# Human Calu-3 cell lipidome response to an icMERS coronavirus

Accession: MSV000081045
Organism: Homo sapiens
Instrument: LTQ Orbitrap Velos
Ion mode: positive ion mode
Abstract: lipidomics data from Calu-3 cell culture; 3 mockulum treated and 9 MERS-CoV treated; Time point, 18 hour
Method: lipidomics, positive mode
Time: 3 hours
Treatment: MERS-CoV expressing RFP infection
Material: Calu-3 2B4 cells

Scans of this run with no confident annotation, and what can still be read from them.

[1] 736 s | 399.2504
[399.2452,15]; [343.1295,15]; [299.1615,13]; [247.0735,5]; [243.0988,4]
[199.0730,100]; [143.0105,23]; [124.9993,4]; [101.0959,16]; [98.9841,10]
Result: Likely Tri(butoxyethyl)phosphate, CCCCOCCOP(=O)(OCCOCCCC)OCCOCCCC (C18H39O7P, [M+H]+). (p = 0.89).
Fragment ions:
  299.1615: C12H28O6P+ (piece *OP(=O)(OCCOCCCC)OCCOCCCC)
  199.0730: C6H16O5P+
  143.0105: C2H8O5P+
  101.0959: C6H13O+ (piece *CCOCCCC)
  98.9841: H4O4P+
Candidates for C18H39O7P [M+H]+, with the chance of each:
  0.89 Tri(butoxyethyl)phosphate, CCCCOCCOP(=O)(OCCOCCCC)OCCOCCCC
  0.11 none of these

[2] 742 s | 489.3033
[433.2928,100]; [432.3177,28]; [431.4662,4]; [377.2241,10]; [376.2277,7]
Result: Ion formula probably C29H44O4P+. The selected precursor is its M+2 isotope peak.

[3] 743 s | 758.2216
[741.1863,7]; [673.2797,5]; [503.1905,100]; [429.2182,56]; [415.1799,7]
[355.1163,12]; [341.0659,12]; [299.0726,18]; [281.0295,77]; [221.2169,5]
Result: Likely siloxane background ion. This scan alone may not settle the call. (p = 0.93)

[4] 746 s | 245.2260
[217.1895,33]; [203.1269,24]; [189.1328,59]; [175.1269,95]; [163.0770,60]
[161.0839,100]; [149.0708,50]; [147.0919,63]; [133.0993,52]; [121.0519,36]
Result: Ion formula C18H29+; adduct and structure open. This scan alone may not settle the call. Some main peaks are unassigned, so the spectrum may be mixed.

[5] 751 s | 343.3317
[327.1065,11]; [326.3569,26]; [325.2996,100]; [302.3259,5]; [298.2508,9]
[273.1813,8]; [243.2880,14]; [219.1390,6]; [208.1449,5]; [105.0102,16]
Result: Ion formula probably C20H43N2O2+. This scan alone may not settle the call.

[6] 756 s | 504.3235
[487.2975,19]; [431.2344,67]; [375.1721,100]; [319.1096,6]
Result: Ion formula probably C29H47NO4P+. (p = 0.59).
Fragment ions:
  487.2975: C29H44O4P+ (loss of NH3)
  431.2344: C25H36O4P+ (loss of C4H11N)
  375.1721: C21H28O4P+
  319.1096: C17H20O4P+
Candidates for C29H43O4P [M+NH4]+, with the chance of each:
  0.47 CC(C)(C)c1cc2c(c(C(C)(C)C)c1)OP(=O)(O)Oc1c(cc(C(C)(C)C)cc1C(C)(C)C)C2
  0.53 none of these

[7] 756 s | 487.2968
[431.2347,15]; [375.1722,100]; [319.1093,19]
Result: [M+H]+ of C29H43O4P; best candidate, uncertain: CC(C)(C)c1cc2c(c(C(C)(C)C)c1)OP(=O)(O)Oc1c(cc(C(C)(C)C)cc1C(C)(C)C)C2. Likely class: Organic phosphoric acids and derivatives. (p = 0.54).
Fragment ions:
  431.2347: C25H36O4P+ (loss of C4H8)
  375.1722: C21H28O4P+
  319.1093: C17H20O4P+
Candidates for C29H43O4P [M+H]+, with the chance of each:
  0.54 CC(C)(C)c1cc2c(c(C(C)(C)C)c1)OP(=O)(O)Oc1c(cc(C(C)(C)C)cc1C(C)(C)C)C2
  0.04 CC(C)(C)c1ccc2c(C(C)(C)C)c1Cc1c(C(C)(C)C)ccc(c1C(C)(C)C)OP(=O)(O)O2
  0.04 COP1(=O)Oc2c(cc(C(C)(C)C)cc2C(C)(C)C)-c2cc(C(C)(C)C)cc(C(C)(C)C)c2O1
  0.04 CC(C)(C)c1cc2c(c(C(C)(C)C)c1)Cc1c(cc(C(C)(C)C)cc1C(C)(C)C)OP(=O)(O)O2
  0.34 none of these

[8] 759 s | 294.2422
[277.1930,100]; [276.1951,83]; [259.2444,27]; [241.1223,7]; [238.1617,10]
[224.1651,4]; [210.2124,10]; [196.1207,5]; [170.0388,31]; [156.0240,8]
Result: Ion formula probably C18H32NO2+. Some main peaks are unassigned, so the spectrum may be mixed.

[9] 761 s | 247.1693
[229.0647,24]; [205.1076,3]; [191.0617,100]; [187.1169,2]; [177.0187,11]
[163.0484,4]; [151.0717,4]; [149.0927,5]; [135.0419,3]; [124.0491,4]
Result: Ion formula C16H23O2+; adduct and structure open. This scan alone may not settle the call. Some main peaks are unassigned, so the spectrum may be mixed.

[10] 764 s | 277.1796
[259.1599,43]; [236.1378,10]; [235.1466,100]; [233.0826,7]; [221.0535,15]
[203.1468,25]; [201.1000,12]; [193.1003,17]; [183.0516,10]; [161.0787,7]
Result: Ion formula C17H25O3+; adduct and structure open. This scan alone may not settle the call. Some main peaks are unassigned, so the spectrum may be mixed.

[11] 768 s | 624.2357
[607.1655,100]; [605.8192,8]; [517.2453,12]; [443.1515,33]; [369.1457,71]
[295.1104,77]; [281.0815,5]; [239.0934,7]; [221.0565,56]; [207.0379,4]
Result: Likely siloxane background ion. This scan alone may not settle the call. (p = 0.93)

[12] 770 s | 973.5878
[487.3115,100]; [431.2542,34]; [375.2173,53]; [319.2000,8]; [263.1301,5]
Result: Likely formula C29H43O4P ([2M+H]+, ion C58H87O8P2+). Another ion of the same compound would help confirm this. (p = 0.80).
Fragment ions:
  375.2173: C22H31O5+

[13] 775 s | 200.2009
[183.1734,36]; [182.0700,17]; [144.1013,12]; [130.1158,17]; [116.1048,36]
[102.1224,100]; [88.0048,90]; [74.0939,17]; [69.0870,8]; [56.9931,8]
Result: Ion formula probably C12H26NO+.

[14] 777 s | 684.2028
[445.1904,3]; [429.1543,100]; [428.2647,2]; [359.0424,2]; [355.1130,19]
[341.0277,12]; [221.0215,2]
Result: Likely siloxane background ion. This scan alone may not settle the call. (p = 0.93)

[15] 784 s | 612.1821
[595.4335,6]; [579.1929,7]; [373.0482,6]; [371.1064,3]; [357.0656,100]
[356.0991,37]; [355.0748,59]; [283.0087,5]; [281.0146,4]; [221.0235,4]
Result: Likely siloxane background ion. This scan alone may not settle the call. (p = 0.93)
